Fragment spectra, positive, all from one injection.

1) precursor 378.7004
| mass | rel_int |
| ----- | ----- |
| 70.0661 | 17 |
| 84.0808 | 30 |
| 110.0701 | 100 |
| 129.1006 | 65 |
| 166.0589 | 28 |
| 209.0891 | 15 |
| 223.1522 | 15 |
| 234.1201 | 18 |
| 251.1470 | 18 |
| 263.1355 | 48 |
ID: By mass alone: 84.0808 C5H10N+, 70.0661 C4H8N+. No formula scored well. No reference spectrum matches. RT 3.2 min.

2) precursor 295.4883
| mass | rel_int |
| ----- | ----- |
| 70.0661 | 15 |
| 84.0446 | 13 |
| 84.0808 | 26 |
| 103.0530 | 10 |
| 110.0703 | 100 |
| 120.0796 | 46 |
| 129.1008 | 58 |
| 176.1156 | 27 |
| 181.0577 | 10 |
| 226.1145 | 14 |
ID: By mass alone: 84.0808 C5H10N+, 70.0661 C4H8N+. No formula scored well. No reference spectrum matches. RT 3.2 min.

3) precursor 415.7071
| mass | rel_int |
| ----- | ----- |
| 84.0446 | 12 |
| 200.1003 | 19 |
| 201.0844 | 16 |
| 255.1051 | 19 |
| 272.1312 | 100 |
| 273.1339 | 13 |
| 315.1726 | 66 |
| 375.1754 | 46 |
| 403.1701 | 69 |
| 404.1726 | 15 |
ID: No formula scored well. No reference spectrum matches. RT 3.3 min.

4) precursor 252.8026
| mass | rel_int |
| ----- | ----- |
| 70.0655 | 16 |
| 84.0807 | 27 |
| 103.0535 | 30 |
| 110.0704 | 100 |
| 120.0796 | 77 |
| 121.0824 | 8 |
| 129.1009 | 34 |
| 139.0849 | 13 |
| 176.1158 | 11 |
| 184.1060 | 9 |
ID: No formula scored well. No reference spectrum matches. RT 3.3 min.

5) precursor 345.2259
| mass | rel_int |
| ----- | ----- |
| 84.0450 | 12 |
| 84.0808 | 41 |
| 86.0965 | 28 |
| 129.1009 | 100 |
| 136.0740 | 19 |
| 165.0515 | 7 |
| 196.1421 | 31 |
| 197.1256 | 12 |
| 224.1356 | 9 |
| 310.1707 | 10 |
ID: By mass alone: 86.0965 C5H12N+, 84.0808 C5H10N+, 84.0450 C4H6NO+. No formula scored well. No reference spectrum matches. RT 3.3 min.

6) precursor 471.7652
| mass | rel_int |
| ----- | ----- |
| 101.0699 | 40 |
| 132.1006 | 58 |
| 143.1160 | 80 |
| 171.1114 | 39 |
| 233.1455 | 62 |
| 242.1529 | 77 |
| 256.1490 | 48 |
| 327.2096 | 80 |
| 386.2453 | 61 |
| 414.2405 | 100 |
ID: By mass alone: 101.0699 C4H9N2O+. No formula scored well. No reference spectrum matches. RT 3.3 min.

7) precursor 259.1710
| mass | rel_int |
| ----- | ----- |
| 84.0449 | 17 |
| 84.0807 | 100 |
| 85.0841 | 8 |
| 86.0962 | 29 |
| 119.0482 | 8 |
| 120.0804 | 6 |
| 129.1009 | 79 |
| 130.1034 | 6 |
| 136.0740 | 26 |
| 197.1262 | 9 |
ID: By mass alone: 86.0962 C5H12N+, 84.0807 C5H10N+. No formula scored well. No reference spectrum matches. RT 3.3 min.

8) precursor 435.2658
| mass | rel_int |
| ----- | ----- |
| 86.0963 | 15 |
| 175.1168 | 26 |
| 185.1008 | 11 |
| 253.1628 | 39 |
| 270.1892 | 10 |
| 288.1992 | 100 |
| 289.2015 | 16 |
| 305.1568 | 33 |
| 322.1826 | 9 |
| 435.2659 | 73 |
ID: By mass alone: 86.0963 C5H12N+. Tentative formulas, best first: C24H39N2O3S+ (93% of fragment height). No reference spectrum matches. RT 3.3 min.

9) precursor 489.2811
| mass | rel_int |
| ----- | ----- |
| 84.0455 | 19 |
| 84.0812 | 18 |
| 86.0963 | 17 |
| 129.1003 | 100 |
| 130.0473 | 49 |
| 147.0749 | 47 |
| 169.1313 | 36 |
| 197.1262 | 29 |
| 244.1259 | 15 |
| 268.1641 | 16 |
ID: By mass alone: 147.0749 C5H11N2O3+, 86.0963 C5H12N+, 84.0812 C5H10N+, 84.0455 C4H6NO+. No formula scored well. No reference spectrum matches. RT 3.3 min.

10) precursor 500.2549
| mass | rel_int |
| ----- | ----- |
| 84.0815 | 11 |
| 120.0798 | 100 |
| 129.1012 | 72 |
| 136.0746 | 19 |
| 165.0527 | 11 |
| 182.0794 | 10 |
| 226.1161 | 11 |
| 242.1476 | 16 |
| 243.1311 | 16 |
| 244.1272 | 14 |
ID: By mass alone: 84.0815 C5H10N+. No formula scored well. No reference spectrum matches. RT 3.3 min.

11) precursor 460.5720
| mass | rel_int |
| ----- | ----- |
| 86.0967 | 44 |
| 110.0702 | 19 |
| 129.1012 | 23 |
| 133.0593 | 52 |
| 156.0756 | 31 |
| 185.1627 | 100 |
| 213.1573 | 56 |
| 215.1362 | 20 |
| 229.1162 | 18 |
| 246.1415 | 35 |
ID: By mass alone: 86.0967 C5H12N+. No formula scored well. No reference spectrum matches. RT 3.3 min.

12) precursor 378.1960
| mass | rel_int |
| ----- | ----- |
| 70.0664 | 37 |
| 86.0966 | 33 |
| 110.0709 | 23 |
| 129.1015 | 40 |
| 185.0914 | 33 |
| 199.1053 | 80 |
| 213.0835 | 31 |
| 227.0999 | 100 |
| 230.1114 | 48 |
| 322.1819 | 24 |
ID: By mass alone: 86.0966 C5H12N+, 70.0664 C4H8N+. No formula scored well. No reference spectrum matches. RT 3.4 min.

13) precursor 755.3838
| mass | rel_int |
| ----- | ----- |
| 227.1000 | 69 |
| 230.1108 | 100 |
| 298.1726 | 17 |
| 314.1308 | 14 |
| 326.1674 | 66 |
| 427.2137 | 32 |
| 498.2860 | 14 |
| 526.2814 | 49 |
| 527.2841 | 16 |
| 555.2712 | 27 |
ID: C33H55N8O12+; most likely C33H54N8O12 as [M+H]+. No structure assigned. (p = 0.88). RT 3.4 min.

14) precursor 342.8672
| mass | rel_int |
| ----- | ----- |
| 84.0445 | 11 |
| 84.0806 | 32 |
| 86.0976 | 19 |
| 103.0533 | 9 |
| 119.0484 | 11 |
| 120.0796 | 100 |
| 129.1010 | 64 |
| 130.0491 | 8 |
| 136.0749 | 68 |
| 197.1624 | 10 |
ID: By mass alone: 86.0976 C5H12N+, 84.0806 C5H10N+. No formula scored well. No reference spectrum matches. RT 3.4 min.

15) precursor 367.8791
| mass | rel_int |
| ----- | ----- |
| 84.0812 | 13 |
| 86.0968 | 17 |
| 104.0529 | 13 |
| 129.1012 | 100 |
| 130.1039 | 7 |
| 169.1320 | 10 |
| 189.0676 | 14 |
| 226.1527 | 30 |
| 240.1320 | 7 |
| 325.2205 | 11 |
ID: By mass alone: 86.0968 C5H12N+, 84.0812 C5H10N+. No formula scored well. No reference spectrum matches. RT 3.4 min.

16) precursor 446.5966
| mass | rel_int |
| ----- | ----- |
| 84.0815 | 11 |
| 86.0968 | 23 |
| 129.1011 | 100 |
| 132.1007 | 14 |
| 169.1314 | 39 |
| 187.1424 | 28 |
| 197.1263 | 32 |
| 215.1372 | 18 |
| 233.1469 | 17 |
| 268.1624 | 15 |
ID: By mass alone: 86.0968 C5H12N+, 84.0815 C5H10N+. No formula scored well. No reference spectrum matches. RT 3.4 min.

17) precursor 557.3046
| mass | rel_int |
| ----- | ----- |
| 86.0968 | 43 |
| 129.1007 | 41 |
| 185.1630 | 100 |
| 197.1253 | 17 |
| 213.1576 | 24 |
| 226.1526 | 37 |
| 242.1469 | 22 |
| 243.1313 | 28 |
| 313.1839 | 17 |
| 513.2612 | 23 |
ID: By mass alone: 86.0968 C5H12N+. No formula scored well. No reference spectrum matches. RT 3.4 min.

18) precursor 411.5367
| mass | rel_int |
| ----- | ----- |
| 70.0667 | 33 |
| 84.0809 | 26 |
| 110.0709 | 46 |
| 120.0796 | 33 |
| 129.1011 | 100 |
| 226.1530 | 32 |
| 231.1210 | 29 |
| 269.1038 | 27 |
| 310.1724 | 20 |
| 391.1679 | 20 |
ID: By mass alone: 84.0809 C5H10N+, 70.0667 C4H8N+. No formula scored well. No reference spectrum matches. RT 3.4 min.

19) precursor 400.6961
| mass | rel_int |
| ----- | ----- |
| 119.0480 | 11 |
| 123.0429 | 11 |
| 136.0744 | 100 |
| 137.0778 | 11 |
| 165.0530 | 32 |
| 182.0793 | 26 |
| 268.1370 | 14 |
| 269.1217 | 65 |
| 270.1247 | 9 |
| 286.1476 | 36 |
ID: No formula scored well. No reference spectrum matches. RT 3.4 min.

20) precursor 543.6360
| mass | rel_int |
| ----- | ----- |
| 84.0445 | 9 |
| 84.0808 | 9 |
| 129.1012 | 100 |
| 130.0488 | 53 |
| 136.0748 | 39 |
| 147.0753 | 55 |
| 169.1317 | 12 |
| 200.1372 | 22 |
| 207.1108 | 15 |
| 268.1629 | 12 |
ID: By mass alone: 84.0808 C5H10N+. No formula scored well. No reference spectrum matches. RT 3.4 min.

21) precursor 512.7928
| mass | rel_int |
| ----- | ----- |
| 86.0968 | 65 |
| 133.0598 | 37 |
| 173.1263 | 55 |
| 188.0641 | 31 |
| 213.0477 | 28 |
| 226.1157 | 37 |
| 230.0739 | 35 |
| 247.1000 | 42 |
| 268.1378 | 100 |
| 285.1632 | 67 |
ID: By mass alone: 86.0968 C5H12N+. No formula scored well. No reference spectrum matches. RT 3.4 min.

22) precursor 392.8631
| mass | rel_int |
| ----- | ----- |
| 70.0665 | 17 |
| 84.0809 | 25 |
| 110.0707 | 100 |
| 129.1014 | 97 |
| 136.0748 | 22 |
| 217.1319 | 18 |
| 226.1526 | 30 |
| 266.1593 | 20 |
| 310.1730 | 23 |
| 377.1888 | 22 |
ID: By mass alone: 84.0809 C5H10N+, 70.0665 C4H8N+. No formula scored well. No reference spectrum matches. RT 3.4 min.

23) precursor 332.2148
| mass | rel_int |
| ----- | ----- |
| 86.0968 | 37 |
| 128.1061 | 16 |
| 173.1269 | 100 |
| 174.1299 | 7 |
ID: Tentatively Ser-Ile-Leu, CCC(C)C(NC(=O)C(N)CO)C(=O)NC(CC(C)C)C(=O)O or a related isomer (C15H29N3O5, [M+H]+). Class: Carboxylic acids and derivatives. (p = 0.51). RT 3.4 min.
Candidates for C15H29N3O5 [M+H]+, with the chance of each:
  Ser-Ile-Ile, CCC(C)C(NC(=O)C(NC(=O)C(N)CO)C(C)CC)C(=O)O 16%
  Ser-Ile-Leu, CCC(C)C(NC(=O)C(N)CO)C(=O)NC(CC(C)C)C(=O)O 10%
  Ser-Leu-Leu, CC(C)CC(NC(=O)C(CC(C)C)NC(=O)C(N)CO)C(=O)O 4%
  Ser-Leu-Ile, CCC(C)C(NC(=O)C(CC(C)C)NC(=O)C(N)CO)C(=O)O 4%
  other 66%
Assigned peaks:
  86.0968 = C5H12N+
  128.1061 = C7H14NO+
  173.1269 = C8H17N2O2+

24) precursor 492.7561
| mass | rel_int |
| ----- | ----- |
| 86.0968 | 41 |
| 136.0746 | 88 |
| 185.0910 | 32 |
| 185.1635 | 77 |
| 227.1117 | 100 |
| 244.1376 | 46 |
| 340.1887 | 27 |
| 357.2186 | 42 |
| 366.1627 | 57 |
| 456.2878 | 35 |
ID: By mass alone: 86.0968 C5H12N+. No formula scored well. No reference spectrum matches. RT 3.4 min.

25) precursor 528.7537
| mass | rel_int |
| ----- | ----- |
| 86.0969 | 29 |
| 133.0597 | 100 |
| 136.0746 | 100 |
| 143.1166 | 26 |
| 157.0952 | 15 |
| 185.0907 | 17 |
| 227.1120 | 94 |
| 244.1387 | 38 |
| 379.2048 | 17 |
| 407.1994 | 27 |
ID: By mass alone: 86.0969 C5H12N+. No formula scored well. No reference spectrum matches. RT 3.4 min.

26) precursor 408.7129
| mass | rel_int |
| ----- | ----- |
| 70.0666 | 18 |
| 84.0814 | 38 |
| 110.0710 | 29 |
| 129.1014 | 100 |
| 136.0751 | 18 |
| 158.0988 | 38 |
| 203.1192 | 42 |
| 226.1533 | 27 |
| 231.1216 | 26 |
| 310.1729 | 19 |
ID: By mass alone: 84.0814 C5H10N+, 70.0666 C4H8N+. No formula scored well. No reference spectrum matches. RT 3.4 min.

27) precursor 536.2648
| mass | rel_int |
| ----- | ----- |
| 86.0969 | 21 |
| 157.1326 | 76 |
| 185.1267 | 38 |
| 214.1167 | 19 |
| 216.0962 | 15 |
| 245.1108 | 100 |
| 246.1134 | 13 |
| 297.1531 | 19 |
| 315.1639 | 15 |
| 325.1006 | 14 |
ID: By mass alone: 86.0969 C5H12N+. No formula scored well. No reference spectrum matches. RT 3.5 min.

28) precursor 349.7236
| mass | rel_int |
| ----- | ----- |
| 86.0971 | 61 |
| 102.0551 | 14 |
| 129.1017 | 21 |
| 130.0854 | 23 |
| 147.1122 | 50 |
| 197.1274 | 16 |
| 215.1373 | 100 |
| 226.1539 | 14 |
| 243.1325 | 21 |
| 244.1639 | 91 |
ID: By mass alone: 102.0551 C4H8NO2+, 86.0971 C5H12N+. No formula scored well. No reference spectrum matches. RT 3.5 min.

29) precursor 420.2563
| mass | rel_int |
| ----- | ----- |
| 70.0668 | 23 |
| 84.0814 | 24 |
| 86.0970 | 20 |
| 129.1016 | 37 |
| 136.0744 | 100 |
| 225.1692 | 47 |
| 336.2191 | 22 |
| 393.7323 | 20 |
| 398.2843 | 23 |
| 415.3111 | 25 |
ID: By mass alone: 86.0970 C5H12N+, 84.0814 C5H10N+, 70.0668 C4H8N+. No formula scored well. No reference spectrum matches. RT 3.5 min.

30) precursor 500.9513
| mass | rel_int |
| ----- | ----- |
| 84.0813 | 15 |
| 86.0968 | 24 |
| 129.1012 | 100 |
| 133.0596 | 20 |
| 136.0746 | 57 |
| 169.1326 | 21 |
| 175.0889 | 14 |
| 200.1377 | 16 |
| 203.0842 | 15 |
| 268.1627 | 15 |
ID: By mass alone: 86.0968 C5H12N+, 84.0813 C5H10N+. No formula scored well. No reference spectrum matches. RT 3.5 min.

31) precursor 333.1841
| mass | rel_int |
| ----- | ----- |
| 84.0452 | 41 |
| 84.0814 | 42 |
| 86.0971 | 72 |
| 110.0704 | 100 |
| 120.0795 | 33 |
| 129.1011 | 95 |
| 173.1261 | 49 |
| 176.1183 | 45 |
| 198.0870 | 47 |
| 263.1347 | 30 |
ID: By mass alone: 86.0971 C5H12N+, 84.0814 C5H10N+, 84.0452 C4H6NO+. No formula scored well. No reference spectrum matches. RT 3.5 min.

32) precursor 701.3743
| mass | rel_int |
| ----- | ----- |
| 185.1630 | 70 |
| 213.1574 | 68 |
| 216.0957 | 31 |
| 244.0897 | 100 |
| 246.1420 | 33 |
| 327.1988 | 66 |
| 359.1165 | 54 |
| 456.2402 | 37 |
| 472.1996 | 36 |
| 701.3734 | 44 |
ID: No formula scored well. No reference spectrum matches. RT 3.5 min.

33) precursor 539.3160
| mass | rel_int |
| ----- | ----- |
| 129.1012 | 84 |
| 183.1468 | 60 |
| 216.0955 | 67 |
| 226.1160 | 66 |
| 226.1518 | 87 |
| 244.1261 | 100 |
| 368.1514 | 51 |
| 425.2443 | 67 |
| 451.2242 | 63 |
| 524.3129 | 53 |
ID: C30H43N4O5+; most likely C30H42N4O5 as [M+H]+. No structure assigned. A better scan would help confirm this. (p = 0.90). RT 3.5 min.
Candidates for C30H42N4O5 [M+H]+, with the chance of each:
  COc1ccc(C=CC(=O)N2CCCCNCCCNC(c3ccc(O)cc3)CC(=O)NCCC2)cc1OC (in silico) 11%
  other 89%
Assigned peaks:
  129.1012 = C6H13N2O+
  183.1468 = C10H19N2O+
  216.0955 = C8H14N3O4+
  226.1160 = C10H16N3O3+
  244.1261 = C10H18N3O4+
  368.1514 = C21H22NO5+
  425.2443 = C25H33N2O4+
  451.2242 = C26H31N2O5+ loss of C4H12N2

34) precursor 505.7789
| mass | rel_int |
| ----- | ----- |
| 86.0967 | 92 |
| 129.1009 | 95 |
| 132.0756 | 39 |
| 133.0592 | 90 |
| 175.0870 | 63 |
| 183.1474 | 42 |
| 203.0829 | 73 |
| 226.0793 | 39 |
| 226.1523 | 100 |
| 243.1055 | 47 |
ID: By mass alone: 86.0967 C5H12N+. No formula scored well. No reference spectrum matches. RT 3.5 min.

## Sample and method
Source given for the study: food metagenome
Acquired on: maXis
Method: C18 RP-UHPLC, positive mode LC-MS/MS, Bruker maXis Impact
Extract: ethanol
Material: Cheese_goat_soft_not_bloomy
Food description: herbed goat cheese
Title: GFOP - Food - Plate22 grain complex
Tags: Global FoodOmics, GFOP, grain, complex, metabolome, microbiome
Repository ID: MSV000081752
